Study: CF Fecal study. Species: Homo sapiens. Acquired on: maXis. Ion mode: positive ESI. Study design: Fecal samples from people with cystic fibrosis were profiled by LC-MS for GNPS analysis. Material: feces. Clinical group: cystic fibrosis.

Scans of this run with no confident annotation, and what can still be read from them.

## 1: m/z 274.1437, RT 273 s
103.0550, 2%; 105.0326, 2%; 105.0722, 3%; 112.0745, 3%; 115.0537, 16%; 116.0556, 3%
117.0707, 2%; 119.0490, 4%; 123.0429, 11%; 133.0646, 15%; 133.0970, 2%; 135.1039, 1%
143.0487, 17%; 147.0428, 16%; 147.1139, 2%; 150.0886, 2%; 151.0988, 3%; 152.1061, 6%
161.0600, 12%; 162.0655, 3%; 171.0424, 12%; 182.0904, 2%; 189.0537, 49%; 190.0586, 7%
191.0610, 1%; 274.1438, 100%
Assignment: [M+H]+ of C16H19NO3; best candidate, uncertain: O=C(C=CC=Cc1ccc(O)c(O)c1)N1CCCCC1.
Structure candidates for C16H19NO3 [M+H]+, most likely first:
- O=C(C=CC=Cc1ccc(O)c(O)c1)N1CCCCC1, p=0.65
- O=C(C=CC=Cc1cccc(O)c1O)N1CCCCC1 (in silico), p=0.03
- not listed, p=0.32
Peak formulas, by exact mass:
- 112.0745: C6H10NO+
- 115.0537: C9H7+
- 119.0490: C8H7O+
- 123.0429: C7H7O2+
- 133.0646: C9H9O+
- 143.0487: C10H7O+
- 152.1061: C9H14NO+
- 161.0600: C10H9O2+
- 189.0537: C11H9O3+ (loss of C5H11N)
- 274.1438: precursor

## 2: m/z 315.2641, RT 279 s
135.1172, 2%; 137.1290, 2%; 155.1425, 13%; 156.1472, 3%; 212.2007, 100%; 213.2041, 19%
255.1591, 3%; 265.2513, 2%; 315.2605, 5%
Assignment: [M+H]+ of C17H34N2O3; best candidate, uncertain: 2-[3-(decanoylamino)propyl-dimethylazaniumyl]acetate, CCCCCCCCCC(=O)NCCC[N+](C)(C)CC(=O)[O-].
Structure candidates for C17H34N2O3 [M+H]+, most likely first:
- 2-[3-(decanoylamino)propyl-dimethylazaniumyl]acetate, CCCCCCCCCC(=O)NCCC[N+](C)(C)CC(=O)[O-], p=0.53
- not listed, p=0.47
Peak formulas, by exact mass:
- 155.1425: C10H19O+
- 212.2007: C13H26NO+
- 315.2605: precursor

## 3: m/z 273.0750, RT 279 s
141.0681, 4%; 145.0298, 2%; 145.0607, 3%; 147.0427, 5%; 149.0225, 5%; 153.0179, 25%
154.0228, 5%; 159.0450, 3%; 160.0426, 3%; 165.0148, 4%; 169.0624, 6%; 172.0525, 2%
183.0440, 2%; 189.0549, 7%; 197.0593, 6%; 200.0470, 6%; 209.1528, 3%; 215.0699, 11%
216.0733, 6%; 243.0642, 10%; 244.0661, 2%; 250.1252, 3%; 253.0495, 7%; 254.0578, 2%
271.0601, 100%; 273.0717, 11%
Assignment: Ion C15H13O5+, likely [M+H]+ of C15H12O5; structure open.

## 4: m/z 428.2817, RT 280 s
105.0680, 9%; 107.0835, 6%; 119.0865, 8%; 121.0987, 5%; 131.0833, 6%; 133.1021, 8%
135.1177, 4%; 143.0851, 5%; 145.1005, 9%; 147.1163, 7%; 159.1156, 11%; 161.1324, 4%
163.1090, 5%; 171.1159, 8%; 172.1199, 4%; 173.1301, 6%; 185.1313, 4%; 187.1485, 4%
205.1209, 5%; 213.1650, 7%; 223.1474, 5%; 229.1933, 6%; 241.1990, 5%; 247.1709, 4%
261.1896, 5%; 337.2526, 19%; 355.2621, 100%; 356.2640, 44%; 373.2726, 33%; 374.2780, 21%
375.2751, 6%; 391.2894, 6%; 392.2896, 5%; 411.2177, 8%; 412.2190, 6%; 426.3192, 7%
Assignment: Low-mass fragments fit 171.1159 C13H15+, 147.1163 C11H15+, 145.1005 C11H13+. Formula: undetermined. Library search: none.

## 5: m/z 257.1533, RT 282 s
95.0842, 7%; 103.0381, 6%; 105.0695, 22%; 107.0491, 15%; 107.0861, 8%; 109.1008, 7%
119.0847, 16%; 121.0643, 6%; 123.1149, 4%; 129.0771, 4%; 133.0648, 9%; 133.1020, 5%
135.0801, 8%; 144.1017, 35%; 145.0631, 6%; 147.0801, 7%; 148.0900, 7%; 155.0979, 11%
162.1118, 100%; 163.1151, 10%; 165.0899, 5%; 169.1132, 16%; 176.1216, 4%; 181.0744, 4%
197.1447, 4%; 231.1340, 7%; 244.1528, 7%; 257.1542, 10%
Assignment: Low-mass fragments fit 119.0847 C9H11+, 109.1008 C8H13+, 107.0861 C8H11+, 107.0491 C7H7O+, 105.0695 C8H9+. Formula: undetermined. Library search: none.

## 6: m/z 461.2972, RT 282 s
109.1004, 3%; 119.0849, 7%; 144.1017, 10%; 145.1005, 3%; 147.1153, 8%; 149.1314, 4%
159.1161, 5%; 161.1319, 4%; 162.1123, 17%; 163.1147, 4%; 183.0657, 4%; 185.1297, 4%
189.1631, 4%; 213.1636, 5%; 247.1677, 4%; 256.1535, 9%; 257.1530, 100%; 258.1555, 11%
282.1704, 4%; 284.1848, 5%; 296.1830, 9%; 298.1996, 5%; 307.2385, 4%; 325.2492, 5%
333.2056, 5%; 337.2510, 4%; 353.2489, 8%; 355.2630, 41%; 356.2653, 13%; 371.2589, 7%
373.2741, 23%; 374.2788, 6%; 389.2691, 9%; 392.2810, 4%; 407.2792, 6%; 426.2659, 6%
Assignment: Low-mass fragments fit 162.1123 C7H16NO3+, 119.0849 C9H11+. Formula: undetermined. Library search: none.

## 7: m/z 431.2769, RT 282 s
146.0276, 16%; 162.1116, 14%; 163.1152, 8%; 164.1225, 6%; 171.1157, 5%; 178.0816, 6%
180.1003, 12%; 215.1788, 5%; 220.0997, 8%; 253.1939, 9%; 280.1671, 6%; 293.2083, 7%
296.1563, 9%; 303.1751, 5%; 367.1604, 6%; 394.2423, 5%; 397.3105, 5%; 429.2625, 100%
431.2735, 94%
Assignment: Best ion formula, uncertain: C24H40NaO5+. This scan alone may not settle the call.

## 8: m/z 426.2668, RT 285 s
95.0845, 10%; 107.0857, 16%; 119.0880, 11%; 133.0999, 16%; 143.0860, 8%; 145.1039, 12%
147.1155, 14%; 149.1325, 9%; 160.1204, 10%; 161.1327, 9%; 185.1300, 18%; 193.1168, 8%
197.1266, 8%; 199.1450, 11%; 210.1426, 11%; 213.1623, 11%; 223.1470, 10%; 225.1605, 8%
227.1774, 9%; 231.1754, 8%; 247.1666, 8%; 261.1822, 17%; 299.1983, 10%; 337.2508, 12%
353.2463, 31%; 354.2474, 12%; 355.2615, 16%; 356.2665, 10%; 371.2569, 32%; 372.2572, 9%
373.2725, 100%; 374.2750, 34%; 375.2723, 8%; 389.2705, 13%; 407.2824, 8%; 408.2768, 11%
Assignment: Low-mass fragments fit 161.1327 C12H17+, 149.1325 C11H17+, 143.0860 C11H11+, 107.0857 C8H11+, 95.0845 C7H11+. Formula: undetermined. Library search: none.

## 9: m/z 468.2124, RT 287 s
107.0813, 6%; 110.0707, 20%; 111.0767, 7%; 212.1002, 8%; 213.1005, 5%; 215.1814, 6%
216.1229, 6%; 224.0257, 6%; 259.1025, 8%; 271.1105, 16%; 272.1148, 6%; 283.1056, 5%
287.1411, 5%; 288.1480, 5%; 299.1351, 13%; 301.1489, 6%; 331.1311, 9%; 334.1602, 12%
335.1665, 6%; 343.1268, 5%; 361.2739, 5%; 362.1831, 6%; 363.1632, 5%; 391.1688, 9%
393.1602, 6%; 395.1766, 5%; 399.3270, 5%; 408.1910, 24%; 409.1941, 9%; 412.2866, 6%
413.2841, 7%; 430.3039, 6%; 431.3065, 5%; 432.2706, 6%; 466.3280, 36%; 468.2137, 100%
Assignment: Neutral losses: C2H4O2 to 408.1910, C6H12O6 to 288.1480. Low-mass fragments fit 110.0707 C5H8N3+, 107.0813 C3H11N2O2+. Formula: undetermined. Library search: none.

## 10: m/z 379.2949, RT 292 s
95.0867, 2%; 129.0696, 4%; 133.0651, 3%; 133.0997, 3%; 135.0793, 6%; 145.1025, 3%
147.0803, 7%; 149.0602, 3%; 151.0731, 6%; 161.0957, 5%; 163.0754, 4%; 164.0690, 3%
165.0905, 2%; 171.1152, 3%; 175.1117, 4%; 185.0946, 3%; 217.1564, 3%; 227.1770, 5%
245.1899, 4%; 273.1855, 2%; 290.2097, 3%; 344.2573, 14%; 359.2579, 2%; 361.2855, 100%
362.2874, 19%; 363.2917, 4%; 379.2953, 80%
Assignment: Ion C22H39N2O3+, likely [M+H]+ of C22H38N2O3; structure open.
Peak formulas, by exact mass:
- 129.0696: C10H9+
- 135.0793: C9H11O+
- 147.0803: C10H11O+
- 161.0957: C11H13O+
- 163.0754: C10H11O2+
- 344.2573: C22H34NO2+ (loss of H2O + NH3)
- 361.2855: C22H37N2O2+ (loss of H2O)
- 379.2953: precursor

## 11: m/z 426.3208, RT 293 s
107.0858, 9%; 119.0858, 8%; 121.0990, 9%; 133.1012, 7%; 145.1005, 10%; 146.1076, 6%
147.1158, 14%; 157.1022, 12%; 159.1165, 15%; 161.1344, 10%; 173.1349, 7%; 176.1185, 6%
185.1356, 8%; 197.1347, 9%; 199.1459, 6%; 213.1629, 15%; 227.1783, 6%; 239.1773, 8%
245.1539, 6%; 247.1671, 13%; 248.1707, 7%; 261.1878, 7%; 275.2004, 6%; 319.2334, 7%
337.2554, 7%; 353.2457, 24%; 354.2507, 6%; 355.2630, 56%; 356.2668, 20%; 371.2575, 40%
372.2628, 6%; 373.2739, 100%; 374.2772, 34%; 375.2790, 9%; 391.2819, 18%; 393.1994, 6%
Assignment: Neutral losses: H2O + NH3 to 391.2819. Formula candidates: C24H44NO5+ (46% of fragment height). The first would be C24H40O5 as [M+NH4]+. Under C24H44NO5+: fragment formulas: 391.2819 C24H39O4+, 373.2739 C24H37O3+, 355.2630 C24H35O2+, 227.1783 C17H23+, 213.1629 C16H21+, 159.1165 C12H15+, 147.1158 C11H15+, 145.1005 C11H13+, 133.1012 C10H13+, 119.0858 C9H11+, 107.0858 C8H11+. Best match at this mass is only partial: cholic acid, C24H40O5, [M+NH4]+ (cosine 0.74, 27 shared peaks).

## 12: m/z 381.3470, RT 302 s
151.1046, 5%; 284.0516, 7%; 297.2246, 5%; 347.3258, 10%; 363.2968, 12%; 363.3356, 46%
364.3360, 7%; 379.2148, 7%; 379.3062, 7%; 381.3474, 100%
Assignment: Best ion formula, uncertain: C23H45N2O2+.

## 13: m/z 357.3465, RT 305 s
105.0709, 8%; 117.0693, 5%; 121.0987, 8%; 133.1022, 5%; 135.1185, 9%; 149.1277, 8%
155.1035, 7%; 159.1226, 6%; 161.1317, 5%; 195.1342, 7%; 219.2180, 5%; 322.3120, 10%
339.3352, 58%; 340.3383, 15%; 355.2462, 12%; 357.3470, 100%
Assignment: Neutral losses: H2O to 339.3352. Formula candidates: C21H45N2O2+ (32% of fragment height). The first would be C21H44N2O2 as [M+H]+. Under C21H45N2O2+: assigned ions: 339.3352 C21H43N2O+, 161.1317 C12H17+, 149.1277 C6H17N2O2+, 117.0693 C9H9+. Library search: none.

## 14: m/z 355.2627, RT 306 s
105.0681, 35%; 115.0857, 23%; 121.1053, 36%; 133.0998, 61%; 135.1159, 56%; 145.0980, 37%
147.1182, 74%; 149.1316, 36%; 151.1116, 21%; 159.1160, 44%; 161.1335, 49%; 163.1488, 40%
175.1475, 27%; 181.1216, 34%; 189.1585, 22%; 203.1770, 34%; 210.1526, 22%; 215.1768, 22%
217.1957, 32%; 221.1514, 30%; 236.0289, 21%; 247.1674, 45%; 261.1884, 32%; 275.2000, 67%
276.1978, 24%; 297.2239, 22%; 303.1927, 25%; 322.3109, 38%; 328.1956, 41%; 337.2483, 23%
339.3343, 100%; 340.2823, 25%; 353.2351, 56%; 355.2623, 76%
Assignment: Best ion formula, uncertain: C24H35O2+.

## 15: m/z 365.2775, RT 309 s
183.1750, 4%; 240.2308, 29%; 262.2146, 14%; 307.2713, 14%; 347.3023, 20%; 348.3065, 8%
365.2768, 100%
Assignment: [M+Na]+ of C19H38N2O3; probably Lauramidopropyl betaine, CCCCCCCCCCCC(=O)NCCC[N+](C)(C)CC(=O)[O-] or a near isomer. Likely class: Carboxylic acids and derivatives.
Structure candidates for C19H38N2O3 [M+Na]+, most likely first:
- Lauramidopropyl betaine, CCCCCCCCCCCC(=O)NCCC[N+](C)(C)CC(=O)[O-], p=0.90
- not listed, p=0.10
Peak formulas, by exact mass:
- 183.1750: C12H23O+
- 240.2308: C15H30NO+
- 307.2713: C17H36N2NaO+ (loss of C2H2O2)
- 365.2768: precursor

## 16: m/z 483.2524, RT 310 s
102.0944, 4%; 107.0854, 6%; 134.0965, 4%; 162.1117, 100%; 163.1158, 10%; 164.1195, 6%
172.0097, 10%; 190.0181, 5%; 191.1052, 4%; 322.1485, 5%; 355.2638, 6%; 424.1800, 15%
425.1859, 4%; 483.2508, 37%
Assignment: Neutral losses: C3H9N to 424.1800. Low-mass fragments fit 107.0854 C8H11+. Formula: undetermined. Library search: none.
